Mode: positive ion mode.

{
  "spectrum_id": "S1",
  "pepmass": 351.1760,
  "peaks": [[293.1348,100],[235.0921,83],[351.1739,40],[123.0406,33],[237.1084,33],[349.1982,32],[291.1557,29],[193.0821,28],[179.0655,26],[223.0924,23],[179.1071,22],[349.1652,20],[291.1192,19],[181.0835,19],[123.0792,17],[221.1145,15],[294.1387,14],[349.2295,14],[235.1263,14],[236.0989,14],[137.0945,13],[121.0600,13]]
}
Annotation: Best ion formula, uncertain: C17H28NaO6+. This scan alone may not settle the call. Retention 723 s.

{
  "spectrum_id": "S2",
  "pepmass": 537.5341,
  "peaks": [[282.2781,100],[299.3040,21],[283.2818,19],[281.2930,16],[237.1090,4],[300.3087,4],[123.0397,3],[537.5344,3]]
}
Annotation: Best ion formula, uncertain: C34H69N2O2+. The call may need more than this one scan. (p = 0.57). Retention 704 s.
Candidates for C34H68N2O2 [M+H]+, with the chance of each: N-[2-(hexadecanoylamino)ethyl]hexadecanamide, CCCCCCCCCCCCCCCC(=O)NCCNC(=O)CCCCCCCCCCCCCCC, p=0.36 | none of these, p=0.64
Annotated peaks: 537.5344 precursor | 299.3040 C18H39N2O+ | 282.2781 C18H36NO+

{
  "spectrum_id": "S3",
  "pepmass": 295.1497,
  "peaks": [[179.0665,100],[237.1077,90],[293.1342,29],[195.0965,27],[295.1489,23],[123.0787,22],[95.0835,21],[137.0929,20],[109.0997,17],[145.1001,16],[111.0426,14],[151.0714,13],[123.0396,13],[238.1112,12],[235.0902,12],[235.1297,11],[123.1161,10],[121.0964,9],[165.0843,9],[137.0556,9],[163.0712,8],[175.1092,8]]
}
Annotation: Fragments with one fitting formula: 123.1161 C9H15+, 121.0964 C4H13N2O2+. Retention 679 s.

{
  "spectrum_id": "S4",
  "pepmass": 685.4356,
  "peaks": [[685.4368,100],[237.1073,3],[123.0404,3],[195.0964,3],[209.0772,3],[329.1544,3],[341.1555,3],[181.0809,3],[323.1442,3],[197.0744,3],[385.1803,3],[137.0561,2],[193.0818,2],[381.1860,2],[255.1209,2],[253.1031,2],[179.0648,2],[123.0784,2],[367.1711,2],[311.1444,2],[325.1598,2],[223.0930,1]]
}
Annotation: The ion is C42H63NaO4P+. Another ion of the same compound would help confirm this. Retention 693 s.

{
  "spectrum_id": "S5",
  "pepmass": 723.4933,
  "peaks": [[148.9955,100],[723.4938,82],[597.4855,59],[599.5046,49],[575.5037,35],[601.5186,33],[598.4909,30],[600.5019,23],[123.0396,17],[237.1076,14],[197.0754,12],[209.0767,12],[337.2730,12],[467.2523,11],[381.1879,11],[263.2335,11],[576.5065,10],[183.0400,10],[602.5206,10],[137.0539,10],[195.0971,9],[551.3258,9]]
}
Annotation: Best ion formula, uncertain: C39H73NaO8P+. Likely class: Glycerophospholipids. (p = 0.75). Retention 668 s.
Annotated peaks: 723.4938 precursor | 601.5186 C37H70NaO4+ (loss of C2H3O4P) | 599.5046 C37H68NaO4+ (loss of C2H5O4P) | 598.4909 C37H67NaO4+• | 467.2523 C23H41NaO6P+ | 263.2335 C16H32NaO+

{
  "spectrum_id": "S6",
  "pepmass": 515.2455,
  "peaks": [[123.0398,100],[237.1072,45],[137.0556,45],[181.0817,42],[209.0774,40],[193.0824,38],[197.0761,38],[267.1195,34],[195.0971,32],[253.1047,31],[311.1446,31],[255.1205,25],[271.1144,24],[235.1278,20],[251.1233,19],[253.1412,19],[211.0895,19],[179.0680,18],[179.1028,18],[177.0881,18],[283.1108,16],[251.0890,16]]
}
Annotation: Best ion formula, uncertain: C21H35N6O9+. The call may need more than this one scan. (p = 0.74). Retention 731 s.
Annotated peaks: 253.1412 C10H17N6O2+

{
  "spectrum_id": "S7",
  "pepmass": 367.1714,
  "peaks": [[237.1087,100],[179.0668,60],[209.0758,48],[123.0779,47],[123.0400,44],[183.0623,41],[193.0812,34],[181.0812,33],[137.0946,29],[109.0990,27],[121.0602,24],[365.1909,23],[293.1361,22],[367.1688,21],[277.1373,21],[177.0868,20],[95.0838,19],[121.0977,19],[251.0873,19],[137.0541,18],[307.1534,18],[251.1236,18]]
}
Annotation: Likely formula C17H28O7 ([M+Na]+, ion C17H28NaO7+). This scan alone may not settle the call. (p = 0.78). Retention 673 s.
Annotated peaks: 367.1688 precursor | 293.1361 C14H22NaO5+ (loss of C3H6O2) | 183.0623 C7H12NaO4+ (loss of C10H16O3) | 137.0946 C7H14NaO+

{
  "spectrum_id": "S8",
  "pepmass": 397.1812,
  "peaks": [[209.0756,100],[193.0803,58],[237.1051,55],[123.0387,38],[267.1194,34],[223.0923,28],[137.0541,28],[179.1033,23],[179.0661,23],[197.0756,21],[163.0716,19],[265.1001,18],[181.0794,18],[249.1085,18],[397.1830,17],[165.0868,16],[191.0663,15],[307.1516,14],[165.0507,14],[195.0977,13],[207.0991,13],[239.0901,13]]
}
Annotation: Best ion formula, uncertain: C18H30NaO8+. This scan alone may not settle the call. Some main peaks are unassigned, so the spectrum may be mixed. Retention 729 s.

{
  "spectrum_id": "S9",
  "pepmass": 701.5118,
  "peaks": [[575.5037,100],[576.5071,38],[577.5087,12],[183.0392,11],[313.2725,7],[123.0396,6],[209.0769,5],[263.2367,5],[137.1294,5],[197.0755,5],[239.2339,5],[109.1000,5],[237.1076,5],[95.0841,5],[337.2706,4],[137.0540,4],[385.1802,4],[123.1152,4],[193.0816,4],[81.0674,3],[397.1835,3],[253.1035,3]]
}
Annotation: Tentatively CCCCCC=CCC=CCCCCCCCC(=O)OCC(COP(=O)(O)OCC)OC(=O)CCCCCCCCCCCCCCC or a related isomer (C39H73O8P, [M+H]+). Likely class: Glycerophospholipids. This scan alone may not settle the call. (p = 0.52). Retention 678 s.
Candidates for C39H73O8P [M+H]+, with the chance of each: 1-palmitoyl-2-linoleoyl-glycero-3-phosphoethanol, CCCCCC=CCC=CCCCCCCCC(=O)OC(COC(=O)CCCCCCCCCCCCCCC)COP(=O)(O)OCC, p=0.30 | CCCCCC=CCC=CCCCCCCCC(=O)OCC(COP(=O)(O)OCC)OC(=O)CCCCCCCCCCCCCCC, p=0.13 | none of these, p=0.57
Annotated peaks: 575.5037 C37H67O4+ (loss of C2H7O4P) | 313.2725 C19H37O3+ | 263.2367 C18H31O+

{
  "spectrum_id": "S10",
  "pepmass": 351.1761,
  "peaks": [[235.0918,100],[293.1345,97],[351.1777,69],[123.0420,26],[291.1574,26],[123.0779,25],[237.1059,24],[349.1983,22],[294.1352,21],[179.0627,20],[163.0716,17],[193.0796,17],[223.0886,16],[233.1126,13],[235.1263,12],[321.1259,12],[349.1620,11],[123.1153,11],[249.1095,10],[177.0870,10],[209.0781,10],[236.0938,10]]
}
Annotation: Best ion formula, uncertain: C17H28NaO6+. This scan alone may not settle the call. Retention 693 s.

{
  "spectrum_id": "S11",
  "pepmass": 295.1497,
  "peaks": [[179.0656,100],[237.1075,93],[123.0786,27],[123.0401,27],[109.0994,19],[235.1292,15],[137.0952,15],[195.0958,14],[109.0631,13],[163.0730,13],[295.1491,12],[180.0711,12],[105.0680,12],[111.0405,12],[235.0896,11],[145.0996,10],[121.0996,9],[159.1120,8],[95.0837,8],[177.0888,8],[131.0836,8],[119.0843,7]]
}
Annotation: Best ion formula, uncertain: C14H24NaO5+. This scan alone may not settle the call. Retention 709 s.

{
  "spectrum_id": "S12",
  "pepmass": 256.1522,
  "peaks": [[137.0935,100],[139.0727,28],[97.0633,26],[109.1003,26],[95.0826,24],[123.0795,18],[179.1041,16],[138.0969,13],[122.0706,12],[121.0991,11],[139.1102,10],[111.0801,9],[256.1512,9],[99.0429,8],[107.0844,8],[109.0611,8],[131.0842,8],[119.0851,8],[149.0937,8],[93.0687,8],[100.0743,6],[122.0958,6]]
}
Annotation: Fragments with one fitting formula: 122.0958 C8H12N+, 122.0706 C6H8N3+, 119.0851 C9H11+. Retention 707 s.

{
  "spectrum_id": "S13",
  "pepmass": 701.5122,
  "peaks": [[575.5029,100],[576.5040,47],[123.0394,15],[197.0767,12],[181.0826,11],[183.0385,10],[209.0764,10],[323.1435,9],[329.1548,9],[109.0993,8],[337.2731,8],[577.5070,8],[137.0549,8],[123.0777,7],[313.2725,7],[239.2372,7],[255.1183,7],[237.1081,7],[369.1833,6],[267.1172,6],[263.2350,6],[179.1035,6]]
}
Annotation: Tentatively CCCCCC=CCC=CCCCCCCCC(=O)OCC(COP(=O)(O)OCC)OC(=O)CCCCCCCCCCCCCCC or a related isomer (C39H73O8P, [M+H]+). Likely class: Glycerophospholipids. (p = 0.53). Retention 711 s.
Candidates for C39H73O8P [M+H]+, with the chance of each: 1-palmitoyl-2-linoleoyl-glycero-3-phosphoethanol, CCCCCC=CCC=CCCCCCCCC(=O)OC(COC(=O)CCCCCCCCCCCCCCC)COP(=O)(O)OCC, p=0.30 | CCCCCC=CCC=CCCCCCCCC(=O)OCC(COP(=O)(O)OCC)OC(=O)CCCCCCCCCCCCCCC, p=0.08 | CCCCCCCC=CCCCCCCCC(=O)OCC(COP(=O)(O)OCC)OC(=O)CCCCCCCC=CCCCCCCC, p=0.05 | CCCCCCC=CCC=CCCCCCCCC(=O)OC(COC(=O)CCCCCCCCCCCCCC)COP(=O)(O)OCC, p=0.04 | CCCC=CCCCCCCCC(=O)OCC(COP(=O)(O)OCC)OC(=O)CCCCCCCCCC=CCCCCCCCCC, p=0.04 | none of these, p=0.49
Annotated peaks: 575.5029 C37H67O4+ (loss of C2H7O4P) | 337.2731 C21H37O3+ | 313.2725 C19H37O3+ | 239.2372 C16H31O+

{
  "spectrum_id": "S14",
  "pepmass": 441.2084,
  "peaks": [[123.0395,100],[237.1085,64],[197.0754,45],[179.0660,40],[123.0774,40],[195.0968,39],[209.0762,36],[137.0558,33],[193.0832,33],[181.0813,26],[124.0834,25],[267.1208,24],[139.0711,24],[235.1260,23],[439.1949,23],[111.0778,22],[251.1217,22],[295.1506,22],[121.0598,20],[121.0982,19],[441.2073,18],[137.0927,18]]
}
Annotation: Unassigned. Retention 680 s.

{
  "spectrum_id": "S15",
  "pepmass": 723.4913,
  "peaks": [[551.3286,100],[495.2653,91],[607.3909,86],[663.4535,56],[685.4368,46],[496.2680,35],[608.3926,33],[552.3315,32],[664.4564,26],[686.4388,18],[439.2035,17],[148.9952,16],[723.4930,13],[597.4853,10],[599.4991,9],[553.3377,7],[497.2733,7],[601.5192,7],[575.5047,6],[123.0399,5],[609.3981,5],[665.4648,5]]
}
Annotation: Best ion formula, uncertain: C41H72O8P+. This scan alone may not settle the call. Some main peaks are unassigned, so the spectrum may be mixed. Retention 694 s.

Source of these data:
Acquired on: maXis
Sample metadata: blank or medium control
Method: C18 reverse phase UHPLC, ESI positive, Bruker maXis impact HD
Title: GFOP - Food - Beverage - Data set 1
Keywords: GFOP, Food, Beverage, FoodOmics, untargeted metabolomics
